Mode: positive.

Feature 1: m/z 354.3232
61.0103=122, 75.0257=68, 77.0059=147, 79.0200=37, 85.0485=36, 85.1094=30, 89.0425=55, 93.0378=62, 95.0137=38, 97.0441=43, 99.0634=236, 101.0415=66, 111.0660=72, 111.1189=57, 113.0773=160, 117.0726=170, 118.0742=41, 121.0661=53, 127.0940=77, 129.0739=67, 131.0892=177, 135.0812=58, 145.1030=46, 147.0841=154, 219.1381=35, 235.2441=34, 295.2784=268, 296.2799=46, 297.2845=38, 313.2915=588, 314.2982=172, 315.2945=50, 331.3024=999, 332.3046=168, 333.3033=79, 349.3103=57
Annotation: By mass alone: 121.0661 C8H9O+, 111.0660 C4H7N4+. It comes off at 13.0 min.

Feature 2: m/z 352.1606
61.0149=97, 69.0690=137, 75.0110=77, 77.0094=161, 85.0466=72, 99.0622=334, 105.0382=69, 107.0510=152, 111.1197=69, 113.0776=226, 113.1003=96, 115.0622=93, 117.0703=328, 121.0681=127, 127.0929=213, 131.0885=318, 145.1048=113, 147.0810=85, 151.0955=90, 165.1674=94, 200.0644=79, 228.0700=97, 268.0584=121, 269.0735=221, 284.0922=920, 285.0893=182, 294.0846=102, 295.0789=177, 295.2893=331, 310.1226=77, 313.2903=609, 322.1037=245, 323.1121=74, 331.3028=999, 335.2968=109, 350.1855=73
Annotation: By mass alone: 117.0703 C9H9+, 69.0690 C5H9+. It comes off at 13.2 min.

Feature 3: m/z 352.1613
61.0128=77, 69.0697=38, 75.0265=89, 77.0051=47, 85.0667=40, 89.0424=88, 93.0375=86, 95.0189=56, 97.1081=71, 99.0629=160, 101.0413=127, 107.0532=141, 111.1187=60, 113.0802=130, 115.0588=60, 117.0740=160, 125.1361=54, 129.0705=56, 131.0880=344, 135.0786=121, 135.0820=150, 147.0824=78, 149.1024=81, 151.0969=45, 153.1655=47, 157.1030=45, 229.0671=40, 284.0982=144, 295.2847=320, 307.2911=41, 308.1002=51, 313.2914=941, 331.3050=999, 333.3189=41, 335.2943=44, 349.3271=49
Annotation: Losses from the precursor: C5H8 to 284.0982. By mass alone: 135.0820 C9H11O+, 129.0705 C10H9+. It comes off at 13.2 min.

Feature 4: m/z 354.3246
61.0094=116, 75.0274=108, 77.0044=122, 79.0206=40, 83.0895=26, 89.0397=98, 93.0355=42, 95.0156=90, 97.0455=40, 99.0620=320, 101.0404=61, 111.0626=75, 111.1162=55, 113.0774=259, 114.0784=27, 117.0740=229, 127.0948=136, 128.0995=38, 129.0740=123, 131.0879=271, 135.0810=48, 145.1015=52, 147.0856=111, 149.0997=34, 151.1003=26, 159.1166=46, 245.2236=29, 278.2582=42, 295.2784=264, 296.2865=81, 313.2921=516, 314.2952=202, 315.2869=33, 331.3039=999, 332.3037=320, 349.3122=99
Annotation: By mass alone: 145.1015 C11H13+, 111.1162 C8H15+, 89.0397 C7H5+. It comes off at 13.3 min.

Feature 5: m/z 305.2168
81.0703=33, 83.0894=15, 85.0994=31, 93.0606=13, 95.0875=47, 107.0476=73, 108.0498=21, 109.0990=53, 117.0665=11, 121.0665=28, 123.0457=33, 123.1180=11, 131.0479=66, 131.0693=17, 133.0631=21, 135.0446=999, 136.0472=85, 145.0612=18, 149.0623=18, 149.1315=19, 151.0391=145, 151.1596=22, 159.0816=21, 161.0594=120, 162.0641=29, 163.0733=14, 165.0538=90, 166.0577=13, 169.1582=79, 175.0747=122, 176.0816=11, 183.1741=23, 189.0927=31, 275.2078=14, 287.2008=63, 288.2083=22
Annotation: Formula candidates: C16H33O3S+, score 0.59. The first would be C16H32O3S as [M+H]+. It comes off at 13.3 min.

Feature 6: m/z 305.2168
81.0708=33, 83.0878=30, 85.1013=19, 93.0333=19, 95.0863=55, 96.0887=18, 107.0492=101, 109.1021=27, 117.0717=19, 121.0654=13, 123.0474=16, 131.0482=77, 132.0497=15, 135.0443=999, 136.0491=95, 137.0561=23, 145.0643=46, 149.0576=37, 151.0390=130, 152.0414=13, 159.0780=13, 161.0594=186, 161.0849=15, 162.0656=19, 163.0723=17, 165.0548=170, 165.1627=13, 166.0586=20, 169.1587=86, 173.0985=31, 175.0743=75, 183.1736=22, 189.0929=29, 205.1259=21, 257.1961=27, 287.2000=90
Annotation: Formula candidates: C16H33O3S+, score 0.75. The first would be C16H32O3S as [M+H]+. Assuming C16H33O3S+: fragment formulas: 169.1587 C11H21O+, 107.0492 C7H7O+, 95.0863 C7H11+. It comes off at 13.3 min.

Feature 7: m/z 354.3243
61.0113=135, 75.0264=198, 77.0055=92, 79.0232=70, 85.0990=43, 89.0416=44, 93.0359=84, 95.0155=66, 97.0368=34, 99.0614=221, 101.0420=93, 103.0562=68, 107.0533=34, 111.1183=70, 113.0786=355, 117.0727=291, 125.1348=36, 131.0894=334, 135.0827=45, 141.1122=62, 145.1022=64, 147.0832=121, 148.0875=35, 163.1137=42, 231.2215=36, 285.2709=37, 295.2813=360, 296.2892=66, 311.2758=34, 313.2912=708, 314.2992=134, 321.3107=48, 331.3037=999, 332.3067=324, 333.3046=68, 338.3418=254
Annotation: By mass alone: 145.1022 C11H13+, 111.1183 C8H15+. It comes off at 13.4 min.

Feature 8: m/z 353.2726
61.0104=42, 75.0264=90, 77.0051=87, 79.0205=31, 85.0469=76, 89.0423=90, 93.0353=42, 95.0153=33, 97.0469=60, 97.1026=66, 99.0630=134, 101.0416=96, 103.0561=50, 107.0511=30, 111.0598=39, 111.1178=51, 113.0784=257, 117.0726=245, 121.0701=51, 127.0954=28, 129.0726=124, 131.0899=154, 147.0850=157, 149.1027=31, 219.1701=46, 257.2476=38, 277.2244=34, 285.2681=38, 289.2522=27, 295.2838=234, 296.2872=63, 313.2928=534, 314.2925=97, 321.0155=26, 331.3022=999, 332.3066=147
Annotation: By mass alone: 111.1178 C8H15+, 97.1026 C7H13+. It comes off at 13.4 min.

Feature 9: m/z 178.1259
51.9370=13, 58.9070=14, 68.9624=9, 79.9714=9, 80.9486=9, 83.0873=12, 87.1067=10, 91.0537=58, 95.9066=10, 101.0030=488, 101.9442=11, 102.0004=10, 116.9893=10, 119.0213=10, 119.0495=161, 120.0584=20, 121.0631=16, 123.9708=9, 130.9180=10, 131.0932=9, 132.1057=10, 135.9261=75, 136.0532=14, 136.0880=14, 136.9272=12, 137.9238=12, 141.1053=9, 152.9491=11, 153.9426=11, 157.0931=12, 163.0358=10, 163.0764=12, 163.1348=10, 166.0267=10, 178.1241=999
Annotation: Best ion formula, uncertain: C11H16NO+. It comes off at 13.5 min.

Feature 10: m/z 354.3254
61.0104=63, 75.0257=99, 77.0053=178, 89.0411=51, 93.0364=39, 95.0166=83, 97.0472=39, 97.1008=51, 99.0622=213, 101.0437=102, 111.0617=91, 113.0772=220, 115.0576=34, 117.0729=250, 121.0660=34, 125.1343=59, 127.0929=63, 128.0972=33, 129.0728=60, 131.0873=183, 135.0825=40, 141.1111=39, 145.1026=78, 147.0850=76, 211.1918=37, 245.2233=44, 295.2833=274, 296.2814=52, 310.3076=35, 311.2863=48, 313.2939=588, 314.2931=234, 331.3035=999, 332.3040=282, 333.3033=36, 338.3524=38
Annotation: By mass alone: 145.1026 C11H13+, 97.1008 C7H13+. It comes off at 13.5 min.

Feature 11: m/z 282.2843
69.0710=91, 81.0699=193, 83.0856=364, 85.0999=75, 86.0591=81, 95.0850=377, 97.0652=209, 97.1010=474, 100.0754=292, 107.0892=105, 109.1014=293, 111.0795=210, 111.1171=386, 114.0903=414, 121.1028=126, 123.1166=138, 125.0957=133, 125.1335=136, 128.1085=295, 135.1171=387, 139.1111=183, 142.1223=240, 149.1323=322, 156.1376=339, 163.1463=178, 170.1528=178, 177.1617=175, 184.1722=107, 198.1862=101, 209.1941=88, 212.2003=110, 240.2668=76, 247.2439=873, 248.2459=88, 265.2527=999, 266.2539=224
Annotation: By mass alone: 81.0699 C6H9+, 69.0710 C5H9+. It comes off at 13.5 min.

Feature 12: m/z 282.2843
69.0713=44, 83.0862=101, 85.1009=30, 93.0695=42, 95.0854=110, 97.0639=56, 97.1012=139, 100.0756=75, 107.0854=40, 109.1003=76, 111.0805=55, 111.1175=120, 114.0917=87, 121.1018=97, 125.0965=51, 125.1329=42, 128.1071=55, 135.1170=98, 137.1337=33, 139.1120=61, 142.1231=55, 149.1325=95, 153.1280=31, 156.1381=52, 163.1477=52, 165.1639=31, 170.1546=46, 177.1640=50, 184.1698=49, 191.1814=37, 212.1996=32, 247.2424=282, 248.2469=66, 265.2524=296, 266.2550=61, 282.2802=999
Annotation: By mass alone: 69.0713 C5H9+. It comes off at 13.5 min.

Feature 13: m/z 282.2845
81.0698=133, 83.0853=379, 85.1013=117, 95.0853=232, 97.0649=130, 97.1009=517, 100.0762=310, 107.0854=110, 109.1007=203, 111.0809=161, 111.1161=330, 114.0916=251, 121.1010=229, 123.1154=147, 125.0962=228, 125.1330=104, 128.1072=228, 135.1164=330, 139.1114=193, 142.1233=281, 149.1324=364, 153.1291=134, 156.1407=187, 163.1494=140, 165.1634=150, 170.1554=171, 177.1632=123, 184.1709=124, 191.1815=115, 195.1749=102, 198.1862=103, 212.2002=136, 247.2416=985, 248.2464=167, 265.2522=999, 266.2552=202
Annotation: By mass alone: 81.0698 C6H9+. It comes off at 13.6 min.

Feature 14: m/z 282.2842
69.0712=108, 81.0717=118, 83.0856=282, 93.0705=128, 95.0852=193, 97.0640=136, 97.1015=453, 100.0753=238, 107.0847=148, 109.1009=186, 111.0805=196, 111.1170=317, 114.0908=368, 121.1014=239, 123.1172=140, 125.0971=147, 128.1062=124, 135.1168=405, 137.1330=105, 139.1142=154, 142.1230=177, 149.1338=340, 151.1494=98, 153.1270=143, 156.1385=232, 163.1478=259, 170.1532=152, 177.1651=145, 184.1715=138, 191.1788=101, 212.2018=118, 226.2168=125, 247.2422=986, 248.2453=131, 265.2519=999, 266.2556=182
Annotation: By mass alone: 69.0712 C5H9+. It comes off at 13.6 min.

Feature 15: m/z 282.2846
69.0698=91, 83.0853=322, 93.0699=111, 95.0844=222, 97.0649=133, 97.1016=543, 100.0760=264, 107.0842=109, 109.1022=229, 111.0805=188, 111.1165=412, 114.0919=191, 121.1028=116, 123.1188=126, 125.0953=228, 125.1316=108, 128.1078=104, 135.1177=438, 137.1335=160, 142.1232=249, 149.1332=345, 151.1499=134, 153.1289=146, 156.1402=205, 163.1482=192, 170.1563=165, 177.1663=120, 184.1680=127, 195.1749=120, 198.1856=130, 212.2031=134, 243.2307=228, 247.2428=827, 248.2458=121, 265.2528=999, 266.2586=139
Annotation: By mass alone: 69.0698 C5H9+. It comes off at 13.6 min.

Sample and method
Instrument: Maxis II HD Bruker q-TOF
Study design: A spectral library dataset of NIH natural products plate 15 acquired with different MS/MS precursor filtering (isolation) windows from 0.5 to 10 Da. The design tests how window width affects acquisition; blanks are included.
Sample metadata: method: filtering window 4 Da; material: NIH natural products library plate 15
Title: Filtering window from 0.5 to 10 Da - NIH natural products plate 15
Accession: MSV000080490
